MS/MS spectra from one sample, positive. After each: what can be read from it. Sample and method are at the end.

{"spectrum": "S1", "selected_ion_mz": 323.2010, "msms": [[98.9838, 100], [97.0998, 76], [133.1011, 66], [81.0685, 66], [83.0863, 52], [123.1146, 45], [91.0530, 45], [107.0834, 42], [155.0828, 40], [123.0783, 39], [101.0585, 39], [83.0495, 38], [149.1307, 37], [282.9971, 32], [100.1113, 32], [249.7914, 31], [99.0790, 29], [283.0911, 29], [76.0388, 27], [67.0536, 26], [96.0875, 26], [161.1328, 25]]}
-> By mass alone: 161.1328 C12H17+, 133.1011 C10H13+, 100.1113 C6H14N+, 83.0863 C6H11+, 76.0388 C2H6NO2+, 67.0536 C5H7+.

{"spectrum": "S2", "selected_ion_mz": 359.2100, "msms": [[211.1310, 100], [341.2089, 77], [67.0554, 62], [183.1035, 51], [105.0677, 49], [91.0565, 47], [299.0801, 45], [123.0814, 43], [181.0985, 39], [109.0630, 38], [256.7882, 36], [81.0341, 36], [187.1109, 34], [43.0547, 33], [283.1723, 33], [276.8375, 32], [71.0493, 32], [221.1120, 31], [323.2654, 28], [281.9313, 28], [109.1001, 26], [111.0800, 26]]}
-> By mass alone: 123.0814 C8H11O+, 81.0341 C5H5O+, 43.0547 C3H7+.

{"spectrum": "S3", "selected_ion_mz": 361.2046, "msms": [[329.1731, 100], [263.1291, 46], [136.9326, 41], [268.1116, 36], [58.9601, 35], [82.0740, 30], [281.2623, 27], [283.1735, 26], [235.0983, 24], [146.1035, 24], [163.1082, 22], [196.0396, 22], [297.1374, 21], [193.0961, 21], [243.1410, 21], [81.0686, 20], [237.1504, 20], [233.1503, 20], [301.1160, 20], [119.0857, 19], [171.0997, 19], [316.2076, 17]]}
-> By mass alone: 119.0857 C9H11+.

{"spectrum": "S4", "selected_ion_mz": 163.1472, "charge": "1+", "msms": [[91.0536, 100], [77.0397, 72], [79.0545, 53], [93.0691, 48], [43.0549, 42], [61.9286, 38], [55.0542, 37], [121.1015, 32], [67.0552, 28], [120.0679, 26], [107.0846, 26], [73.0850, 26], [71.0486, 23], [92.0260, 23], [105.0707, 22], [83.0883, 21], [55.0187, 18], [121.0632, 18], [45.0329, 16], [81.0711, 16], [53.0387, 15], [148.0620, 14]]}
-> Tentative composition C12H19+. This spectrum alone may not be enough to confirm it. (p = 0.74).
Peaks:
- 43.0549 C3H7+
- 53.0387 C4H5+
- 55.0542 C4H7+
- 67.0552 C5H7+
- 77.0397 C6H5+
- 79.0545 C6H7+
- 91.0536 C7H7+
- 93.0691 C7H9+
- 105.0707 C8H9+
- 107.0846 C8H11+
- 121.1015 C9H13+

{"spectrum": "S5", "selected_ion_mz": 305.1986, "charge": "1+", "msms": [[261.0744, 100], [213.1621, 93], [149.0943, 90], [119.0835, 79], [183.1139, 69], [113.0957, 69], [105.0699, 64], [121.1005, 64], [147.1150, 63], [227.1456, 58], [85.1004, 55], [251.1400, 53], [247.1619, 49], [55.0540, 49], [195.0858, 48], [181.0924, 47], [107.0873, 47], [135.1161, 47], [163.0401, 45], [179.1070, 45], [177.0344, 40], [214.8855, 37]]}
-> By mass alone: 121.1005 C9H13+, 105.0699 C8H9+, 85.1004 C6H13+, 55.0540 C4H7+.

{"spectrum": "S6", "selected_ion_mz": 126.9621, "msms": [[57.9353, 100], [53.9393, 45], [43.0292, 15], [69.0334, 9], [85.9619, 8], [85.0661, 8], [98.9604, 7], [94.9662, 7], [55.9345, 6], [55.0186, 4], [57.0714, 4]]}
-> Likely inorganic or metal-containing ion. (p = 0.80).

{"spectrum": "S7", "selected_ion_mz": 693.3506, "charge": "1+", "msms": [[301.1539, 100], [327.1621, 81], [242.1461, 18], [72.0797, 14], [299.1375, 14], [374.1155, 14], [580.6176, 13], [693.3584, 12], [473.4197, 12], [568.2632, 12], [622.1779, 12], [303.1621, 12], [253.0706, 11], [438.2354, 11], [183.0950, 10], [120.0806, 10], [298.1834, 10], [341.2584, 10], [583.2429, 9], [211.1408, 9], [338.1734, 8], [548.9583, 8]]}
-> By mass alone: 120.0806 C8H10N+, 72.0797 C4H10N+.

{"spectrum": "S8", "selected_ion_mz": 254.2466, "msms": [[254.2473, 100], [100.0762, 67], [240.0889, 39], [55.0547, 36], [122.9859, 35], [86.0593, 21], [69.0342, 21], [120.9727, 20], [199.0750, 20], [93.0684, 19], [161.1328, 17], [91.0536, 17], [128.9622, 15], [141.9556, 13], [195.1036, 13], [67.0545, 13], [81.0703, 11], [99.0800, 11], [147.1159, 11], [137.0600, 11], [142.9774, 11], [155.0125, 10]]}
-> By mass alone: 100.0762 C5H10NO+, 86.0593 C4H8NO+, 81.0703 C6H9+, 67.0545 C5H7+, 55.0547 C4H7+.

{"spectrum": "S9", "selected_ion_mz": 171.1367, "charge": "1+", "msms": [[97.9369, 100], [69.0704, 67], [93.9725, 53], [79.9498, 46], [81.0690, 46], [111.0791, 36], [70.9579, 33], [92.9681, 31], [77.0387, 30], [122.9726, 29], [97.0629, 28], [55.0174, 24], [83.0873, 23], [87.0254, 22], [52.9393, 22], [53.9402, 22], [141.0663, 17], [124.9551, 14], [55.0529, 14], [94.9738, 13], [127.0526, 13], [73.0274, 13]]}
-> By mass alone: 73.0274 C3H5O2+, 69.0704 C5H9+, 55.0174 C3H3O+.

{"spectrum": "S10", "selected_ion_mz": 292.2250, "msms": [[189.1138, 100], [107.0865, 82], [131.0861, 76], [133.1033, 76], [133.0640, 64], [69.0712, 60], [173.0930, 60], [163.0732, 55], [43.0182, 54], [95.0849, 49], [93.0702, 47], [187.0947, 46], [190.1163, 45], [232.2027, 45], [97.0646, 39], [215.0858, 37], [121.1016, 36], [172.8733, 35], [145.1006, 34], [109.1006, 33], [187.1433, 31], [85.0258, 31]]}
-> Precursor loses C2H4O2 to 232.2027. By mass alone: 145.1006 C11H13+, 109.1006 C8H13+, 95.0849 C7H11+, 43.0182 C2H3O+.

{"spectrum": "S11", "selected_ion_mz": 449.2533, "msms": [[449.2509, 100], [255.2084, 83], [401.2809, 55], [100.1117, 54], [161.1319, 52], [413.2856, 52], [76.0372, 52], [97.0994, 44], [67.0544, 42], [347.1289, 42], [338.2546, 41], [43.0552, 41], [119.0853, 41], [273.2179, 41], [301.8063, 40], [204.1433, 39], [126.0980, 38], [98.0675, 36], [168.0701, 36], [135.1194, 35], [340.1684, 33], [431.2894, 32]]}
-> By mass alone: 161.1319 C12H17+, 119.0853 C9H11+, 100.1117 C6H14N+, 67.0544 C5H7+, 43.0552 C3H7+.

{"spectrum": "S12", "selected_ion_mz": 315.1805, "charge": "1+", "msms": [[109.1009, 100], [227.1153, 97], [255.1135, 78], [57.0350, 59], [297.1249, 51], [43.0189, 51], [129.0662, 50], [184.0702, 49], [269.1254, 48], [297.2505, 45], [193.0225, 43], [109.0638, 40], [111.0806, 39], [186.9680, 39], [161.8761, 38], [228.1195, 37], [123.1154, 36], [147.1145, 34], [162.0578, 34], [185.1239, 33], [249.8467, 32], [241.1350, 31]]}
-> By mass alone: 109.1009 C8H13+, 43.0189 C2H3O+.

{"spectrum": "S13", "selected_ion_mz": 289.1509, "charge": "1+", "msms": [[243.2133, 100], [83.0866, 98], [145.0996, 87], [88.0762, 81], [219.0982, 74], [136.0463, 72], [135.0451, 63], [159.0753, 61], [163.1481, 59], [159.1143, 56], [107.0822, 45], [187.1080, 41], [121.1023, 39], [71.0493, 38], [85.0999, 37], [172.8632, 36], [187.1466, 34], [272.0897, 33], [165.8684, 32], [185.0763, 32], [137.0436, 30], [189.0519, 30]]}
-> By mass alone: 163.1481 C12H19+, 88.0762 C4H10NO+, 85.0999 C6H13+, 83.0866 C6H11+.

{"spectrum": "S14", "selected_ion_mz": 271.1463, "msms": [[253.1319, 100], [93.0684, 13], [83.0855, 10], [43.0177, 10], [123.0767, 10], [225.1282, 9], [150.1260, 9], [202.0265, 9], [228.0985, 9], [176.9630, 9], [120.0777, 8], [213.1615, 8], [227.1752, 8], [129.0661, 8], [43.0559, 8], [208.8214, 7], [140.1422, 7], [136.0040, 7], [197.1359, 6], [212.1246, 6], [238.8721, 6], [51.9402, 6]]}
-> Tentative composition C16H19N2O2+. This spectrum alone may not be enough to confirm it. (p = 0.56).
Peaks:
- 43.0177 C2H3O+
- 83.0855 C6H11+
- 129.0661 C5H9N2O2+
- 253.1319 C16H17N2O+

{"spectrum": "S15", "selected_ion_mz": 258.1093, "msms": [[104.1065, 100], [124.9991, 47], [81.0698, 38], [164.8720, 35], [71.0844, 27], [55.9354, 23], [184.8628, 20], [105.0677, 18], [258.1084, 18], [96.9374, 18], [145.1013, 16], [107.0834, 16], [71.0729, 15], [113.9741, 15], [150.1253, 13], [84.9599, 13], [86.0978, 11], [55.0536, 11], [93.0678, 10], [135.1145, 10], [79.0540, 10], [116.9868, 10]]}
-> Tentative composition C8H21NO6P+. (p = 0.90).
Peaks:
- 55.0536 C4H7+
- 71.0844 C5H11+
- 79.0540 C6H7+
- 81.0698 C6H9+
- 104.1065 C5H14NO+
- 124.9991 C2H6O4P+
- 258.1084 C8H21NO6P+ precursor

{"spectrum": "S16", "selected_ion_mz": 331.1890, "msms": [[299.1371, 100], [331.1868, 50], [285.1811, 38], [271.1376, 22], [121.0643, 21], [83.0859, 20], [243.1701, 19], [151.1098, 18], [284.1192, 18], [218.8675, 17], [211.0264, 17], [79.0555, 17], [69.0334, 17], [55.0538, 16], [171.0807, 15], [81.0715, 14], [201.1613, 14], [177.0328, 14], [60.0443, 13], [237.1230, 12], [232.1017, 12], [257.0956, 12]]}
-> Tentative composition C20H27O4+. This spectrum alone may not be enough to confirm it.

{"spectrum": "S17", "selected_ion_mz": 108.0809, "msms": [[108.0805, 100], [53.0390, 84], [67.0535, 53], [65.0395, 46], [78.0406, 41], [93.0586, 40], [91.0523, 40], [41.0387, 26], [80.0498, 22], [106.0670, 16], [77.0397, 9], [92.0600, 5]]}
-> Tentative composition C7H10N+. This spectrum alone may not be enough to confirm it. (p = 0.71).
Peaks:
- 41.0387 C3H5+
- 53.0390 C4H5+
- 65.0395 C5H5+
- 67.0535 C5H7+
- 80.0498 C5H6N+
- 108.0805 C7H10N+ precursor

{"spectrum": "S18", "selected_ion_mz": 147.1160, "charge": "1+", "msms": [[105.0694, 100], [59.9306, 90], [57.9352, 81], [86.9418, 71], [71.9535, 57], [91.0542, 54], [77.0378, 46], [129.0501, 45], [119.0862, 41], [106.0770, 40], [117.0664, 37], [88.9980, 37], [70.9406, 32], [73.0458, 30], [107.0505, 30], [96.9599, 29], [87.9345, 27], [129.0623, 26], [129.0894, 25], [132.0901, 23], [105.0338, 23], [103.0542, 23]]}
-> Tentative composition C11H15+. This spectrum alone may not be enough to confirm it. Much of the strong signal is not assigned to this ion.

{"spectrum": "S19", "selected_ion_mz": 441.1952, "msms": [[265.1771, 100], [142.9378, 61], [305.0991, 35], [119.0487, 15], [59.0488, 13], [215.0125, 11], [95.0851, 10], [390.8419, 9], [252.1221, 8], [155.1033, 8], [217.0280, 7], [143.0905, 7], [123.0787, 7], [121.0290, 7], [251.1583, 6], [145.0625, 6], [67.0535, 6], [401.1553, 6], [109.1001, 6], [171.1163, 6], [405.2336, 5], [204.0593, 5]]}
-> By mass alone: 171.1163 C13H15+, 95.0851 C7H11+, 59.0488 C3H7O+.

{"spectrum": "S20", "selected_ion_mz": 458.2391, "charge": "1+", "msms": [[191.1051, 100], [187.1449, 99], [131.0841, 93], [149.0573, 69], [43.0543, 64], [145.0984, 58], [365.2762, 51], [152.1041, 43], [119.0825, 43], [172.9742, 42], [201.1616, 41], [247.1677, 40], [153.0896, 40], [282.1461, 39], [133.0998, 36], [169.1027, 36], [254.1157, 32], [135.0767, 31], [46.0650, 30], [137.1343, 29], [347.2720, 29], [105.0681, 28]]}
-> By mass alone: 46.0650 C2H8N+, 43.0543 C3H7+.

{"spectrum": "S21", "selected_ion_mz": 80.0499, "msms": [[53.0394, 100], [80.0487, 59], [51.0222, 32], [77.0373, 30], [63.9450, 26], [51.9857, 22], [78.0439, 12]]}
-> Precursor loses HCN to 53.0394. Ranked ion formulas (unconfirmed): C5H6N+ (44% of fragment height). Top candidate: [M+H]+ of C5H5N. Assuming C5H6N+: fragment formulas: 53.0394 C4H5+, 51.0222 C4H3+.

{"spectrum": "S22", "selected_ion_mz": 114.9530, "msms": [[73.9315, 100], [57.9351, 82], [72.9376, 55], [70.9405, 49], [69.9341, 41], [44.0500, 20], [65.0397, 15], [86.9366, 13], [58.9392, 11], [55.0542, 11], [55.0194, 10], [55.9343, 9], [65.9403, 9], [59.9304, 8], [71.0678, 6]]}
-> Likely inorganic or metal-containing ion. (p = 0.80).

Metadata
Species: Homo sapiens
MS platform: 6545 Q-TOF LC/MS
Data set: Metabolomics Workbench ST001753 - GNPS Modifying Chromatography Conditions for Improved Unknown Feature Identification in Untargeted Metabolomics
Keywords: GNPS
Repository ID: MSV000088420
